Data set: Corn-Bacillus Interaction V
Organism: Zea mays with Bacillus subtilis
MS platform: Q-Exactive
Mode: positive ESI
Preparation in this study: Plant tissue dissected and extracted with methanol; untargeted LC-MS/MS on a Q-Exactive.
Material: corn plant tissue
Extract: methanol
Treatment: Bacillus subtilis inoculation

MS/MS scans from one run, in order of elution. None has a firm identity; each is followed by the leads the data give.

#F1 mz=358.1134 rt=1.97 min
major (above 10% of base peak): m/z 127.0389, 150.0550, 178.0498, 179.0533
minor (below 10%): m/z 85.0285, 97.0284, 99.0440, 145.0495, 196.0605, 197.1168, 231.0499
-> Losses from the precursor: C6H12O6 to 178.0498. [M+H]+ of C15H19NO9; probably HMBOA + O-Hex, COc1ccc2c(c1)OC(OC1OC(CO)C(O)C(O)C1O)C(=O)N2 or a near isomer.
Possible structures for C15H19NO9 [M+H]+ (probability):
- HMBOA + O-Hex, COc1ccc2c(c1)OC(OC1OC(CO)C(O)C(O)C1O)C(=O)N2 (74%)
- COc1ccc2c(c1)OC(C1OC(CO)C(O)C(O)C1O)C(=O)N2O (3%)
- not listed (23%)

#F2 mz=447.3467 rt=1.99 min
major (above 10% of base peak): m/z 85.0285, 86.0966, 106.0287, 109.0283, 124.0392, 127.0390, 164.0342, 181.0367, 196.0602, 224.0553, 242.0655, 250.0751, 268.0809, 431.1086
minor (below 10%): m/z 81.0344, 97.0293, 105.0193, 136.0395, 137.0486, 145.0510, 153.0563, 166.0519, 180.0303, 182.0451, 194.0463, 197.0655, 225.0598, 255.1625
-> Small ions: 97.0293 C5H5O2+, 86.0966 C5H12N+, 85.0285 C4H5O2+. Formula: undetermined. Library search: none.

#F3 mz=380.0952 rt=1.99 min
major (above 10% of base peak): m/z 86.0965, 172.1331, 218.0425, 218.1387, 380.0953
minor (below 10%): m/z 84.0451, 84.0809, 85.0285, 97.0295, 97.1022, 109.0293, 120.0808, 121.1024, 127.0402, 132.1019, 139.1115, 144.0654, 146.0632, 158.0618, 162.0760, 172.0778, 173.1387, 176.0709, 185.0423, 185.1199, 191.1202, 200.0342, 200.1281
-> Losses from the precursor: C6H10O5 to 218.0425. Best ion formula, uncertain: C15H19NNaO9+. This scan alone may not settle the call.

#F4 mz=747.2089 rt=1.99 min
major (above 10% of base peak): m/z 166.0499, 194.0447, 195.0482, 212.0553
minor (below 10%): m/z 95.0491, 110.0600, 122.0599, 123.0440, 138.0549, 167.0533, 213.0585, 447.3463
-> Best ion formula, uncertain: C30H39N2O20+. Class: Organooxygen compounds.
Possible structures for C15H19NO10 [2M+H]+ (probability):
- DIMBOA + O-Hex, COc1ccc2c(c1)OC(OC1OC(CO)C(O)C(O)C1O)C(=O)N2O (30%)
- not listed (70%)

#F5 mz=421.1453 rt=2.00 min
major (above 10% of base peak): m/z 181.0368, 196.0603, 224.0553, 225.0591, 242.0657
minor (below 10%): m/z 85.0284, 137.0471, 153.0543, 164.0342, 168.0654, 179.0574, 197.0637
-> Fragment formulas: 242.0657 C10H12NO6+, 224.0553 C10H10NO5+, 196.0603 C9H10NO4+. [M+NH4]+ of C16H21NO11; probably COc1ccc2c(c1OC)OC(OC1OC(CO)C(O)C(O)C1O)C(=O)N2O or a near isomer. Class: Organooxygen compounds.
Possible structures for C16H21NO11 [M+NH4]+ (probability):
- COc1ccc2c(c1OC)OC(OC1OC(CO)C(O)C(O)C1O)C(=O)N2O (72%)
- not listed (28%)

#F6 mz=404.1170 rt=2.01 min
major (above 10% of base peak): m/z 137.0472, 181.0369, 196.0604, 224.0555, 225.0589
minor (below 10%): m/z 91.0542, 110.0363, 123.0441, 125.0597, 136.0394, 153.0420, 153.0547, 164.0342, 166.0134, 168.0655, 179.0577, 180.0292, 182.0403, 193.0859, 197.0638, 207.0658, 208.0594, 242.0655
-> Losses from the precursor: C6H12O6 to 224.0555. [M+H]+ of C16H21NO11; a weak lead is COc1ccc2c(c1OC)OC(OC1OC(CO)C(O)C(O)C1O)C(=O)N2O or something close to it. Class: Organooxygen compounds.
Possible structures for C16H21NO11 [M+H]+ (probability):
- COc1ccc2c(c1OC)OC(OC1OC(CO)C(O)C(O)C1O)C(=O)N2O (58%)
- COc1cc2c(cc1OC)N(O)C(=O)C(OC1OC(CO)C(O)C(O)C1O)O2 (in silico) (3%)
- not listed (39%)

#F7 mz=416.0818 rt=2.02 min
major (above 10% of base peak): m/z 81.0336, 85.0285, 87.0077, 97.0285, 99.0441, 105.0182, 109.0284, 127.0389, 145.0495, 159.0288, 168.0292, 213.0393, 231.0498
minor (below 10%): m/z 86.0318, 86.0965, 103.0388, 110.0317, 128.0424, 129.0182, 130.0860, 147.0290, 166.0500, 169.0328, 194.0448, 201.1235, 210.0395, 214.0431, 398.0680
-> C16H18NO12+; most likely C16H17NO12 as [M+H]+. No structure assigned.

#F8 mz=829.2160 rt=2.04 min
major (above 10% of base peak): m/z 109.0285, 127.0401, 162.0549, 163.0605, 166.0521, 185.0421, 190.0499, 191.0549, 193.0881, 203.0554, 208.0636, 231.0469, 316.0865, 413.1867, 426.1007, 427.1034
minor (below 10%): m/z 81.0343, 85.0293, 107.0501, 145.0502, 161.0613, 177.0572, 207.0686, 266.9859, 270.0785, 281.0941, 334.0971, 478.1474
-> Best ion formula, uncertain: C32H42N2NaO22+. Another ion of the same compound would help confirm this.

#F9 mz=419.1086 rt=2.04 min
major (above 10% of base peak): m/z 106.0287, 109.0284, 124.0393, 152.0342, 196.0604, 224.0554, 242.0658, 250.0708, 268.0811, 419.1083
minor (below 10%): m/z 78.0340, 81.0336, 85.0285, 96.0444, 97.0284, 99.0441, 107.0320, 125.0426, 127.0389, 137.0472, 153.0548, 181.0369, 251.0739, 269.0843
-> Small ions: 85.0285 C4H5O2+. Formula candidates: C20H23N2O4S2+ (score 0.19, explains 98%). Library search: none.

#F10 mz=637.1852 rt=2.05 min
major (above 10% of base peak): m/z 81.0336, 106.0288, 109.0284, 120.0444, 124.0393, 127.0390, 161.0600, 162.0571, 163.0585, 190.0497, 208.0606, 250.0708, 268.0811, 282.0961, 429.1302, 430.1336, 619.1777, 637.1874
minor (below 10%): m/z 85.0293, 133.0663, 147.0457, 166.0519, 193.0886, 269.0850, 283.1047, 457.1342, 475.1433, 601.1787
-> Losses from the precursor: H2O to 619.1777. Small ions: 85.0293 C4H5O2+. Formula: undetermined. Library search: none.

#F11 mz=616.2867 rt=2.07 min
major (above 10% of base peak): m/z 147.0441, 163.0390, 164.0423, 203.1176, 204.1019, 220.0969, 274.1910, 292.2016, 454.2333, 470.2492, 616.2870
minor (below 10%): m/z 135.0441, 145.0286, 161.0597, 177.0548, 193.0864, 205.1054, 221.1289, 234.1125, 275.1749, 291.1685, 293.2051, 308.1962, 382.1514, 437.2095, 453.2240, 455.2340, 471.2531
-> Losses from the precursor: C6H10O5 to 454.2333. C31H42N3O10+; most likely C31H41N3O10 as [M+H]+. No structure assigned.

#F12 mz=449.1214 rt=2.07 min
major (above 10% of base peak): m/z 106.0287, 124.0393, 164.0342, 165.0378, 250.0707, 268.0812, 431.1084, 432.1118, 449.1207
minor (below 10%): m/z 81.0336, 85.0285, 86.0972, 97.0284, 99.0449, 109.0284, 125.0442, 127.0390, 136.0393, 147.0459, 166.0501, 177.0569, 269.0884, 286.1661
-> Small ions: 85.0285 C4H5O2+. Formula candidates: C20H21N2O10+ (score 0.21, explains 88%). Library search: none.

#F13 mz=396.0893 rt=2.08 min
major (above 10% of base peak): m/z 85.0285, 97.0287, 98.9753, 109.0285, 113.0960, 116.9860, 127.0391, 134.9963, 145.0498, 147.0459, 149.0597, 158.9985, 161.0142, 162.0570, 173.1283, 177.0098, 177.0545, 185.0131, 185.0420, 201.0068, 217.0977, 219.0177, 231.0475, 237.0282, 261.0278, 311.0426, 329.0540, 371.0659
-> Best ion formula, uncertain: C15H19NNaO10+. Another ion of the same compound would help confirm this.

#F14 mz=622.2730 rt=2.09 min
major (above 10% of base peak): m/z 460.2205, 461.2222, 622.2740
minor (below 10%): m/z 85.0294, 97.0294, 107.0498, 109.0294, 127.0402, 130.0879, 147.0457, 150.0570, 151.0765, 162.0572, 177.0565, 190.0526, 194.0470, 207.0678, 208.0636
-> Losses from the precursor: C6H10O5 to 460.2205. Assigned ions: 109.0294 C6H5O2+, 85.0294 C4H5O2+. C31H41N3NaO9+; most likely C31H41N3O9 as [M+Na]+. No structure assigned.
Possible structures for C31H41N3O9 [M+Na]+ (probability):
- O=C1CC(c2ccc(OC3OC(CO)C(O)C(O)C3O)cc2)NCCCCN(C(=O)C=Cc2ccc(O)cc2)CCCN1 (in silico) (9%)
- NCCCNCCCC(C(=O)C=Cc1ccc(O)cc1)N(C(=O)C=Cc1ccc(O)cc1)C1OC(CO)C(O)C(O)C1O (9%)
- O=C(C=Cc1ccc(O)cc1)NCCCCNCCCNC(=O)C=Cc1ccc(OC2OC(CO)C(O)C(O)C2O)cc1 (in silico) (3%)
- O=C(C=Cc1ccc(OC2OC(CO)C(O)C(O)C2O)cc1)NCCCCNCCCNC(=O)C=Cc1ccc(O)cc1 (in silico) (3%)
- not listed (76%)

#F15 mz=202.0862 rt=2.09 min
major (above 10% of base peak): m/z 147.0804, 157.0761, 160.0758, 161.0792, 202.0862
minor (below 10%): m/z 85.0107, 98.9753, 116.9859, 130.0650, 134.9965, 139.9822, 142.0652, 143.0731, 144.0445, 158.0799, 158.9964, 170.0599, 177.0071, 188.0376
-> Losses from the precursor: C2H2O to 160.0758. Peaks explained: 170.0599 C11H8NO+, 160.0758 C10H10NO+, 147.0804 C10H11O+, 130.0650 C9H8N+. Best ion formula, uncertain: C12H12NO2+.
Possible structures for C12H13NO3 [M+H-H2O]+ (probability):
- methyl 3-hydroxy-3-(1H-indol-3-yl)propanoate, COC(=O)CC(O)c1c[nH]c2ccccc12 (16%)
- not listed (84%)

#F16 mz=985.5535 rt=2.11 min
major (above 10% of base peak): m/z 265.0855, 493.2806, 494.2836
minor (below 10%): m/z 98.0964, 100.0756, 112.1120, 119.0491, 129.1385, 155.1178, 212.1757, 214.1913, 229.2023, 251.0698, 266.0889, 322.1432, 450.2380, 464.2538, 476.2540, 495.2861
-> Fragment formulas: 229.2023 C11H25N4O+, 155.1178 C8H15N2O+. Best ion formula, uncertain: C56H73N8O8+.

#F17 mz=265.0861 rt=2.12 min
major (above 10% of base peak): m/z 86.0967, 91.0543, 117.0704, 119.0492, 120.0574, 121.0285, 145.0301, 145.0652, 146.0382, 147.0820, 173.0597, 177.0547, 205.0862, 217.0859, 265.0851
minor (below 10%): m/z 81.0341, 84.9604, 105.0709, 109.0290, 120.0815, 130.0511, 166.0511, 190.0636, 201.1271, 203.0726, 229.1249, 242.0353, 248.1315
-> Small ions: 117.0704 C9H9+, 91.0543 C7H7+, 86.0967 C5H12N+. Formula: undetermined. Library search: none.

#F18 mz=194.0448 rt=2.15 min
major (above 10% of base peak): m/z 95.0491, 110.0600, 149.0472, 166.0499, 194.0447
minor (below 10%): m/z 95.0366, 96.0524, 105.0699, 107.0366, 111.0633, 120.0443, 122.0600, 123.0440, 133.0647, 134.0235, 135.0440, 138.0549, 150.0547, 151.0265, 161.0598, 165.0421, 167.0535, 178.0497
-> Losses from the precursor: CO to 166.0499. Ion formula C9H8NO4+; adduct and structure open.
Possible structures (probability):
- DIMBOA, COc1ccc2c(c1)OC(O)C(=O)N2O as [M+H-H2O]+ (30%)
- COc1ccc2c(c1)N(O)C(=O)C2=O as [M+H]+ (5%)
- not listed (65%)

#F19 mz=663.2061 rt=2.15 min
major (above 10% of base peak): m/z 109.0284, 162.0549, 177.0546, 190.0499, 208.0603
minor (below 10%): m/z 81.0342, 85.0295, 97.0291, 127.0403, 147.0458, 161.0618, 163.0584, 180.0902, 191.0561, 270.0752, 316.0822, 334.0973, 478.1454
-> Ion formula C30H40KO14+; adduct and structure open. Another ion of the same compound would help confirm this. Much of the strong signal is not assigned to this ion.
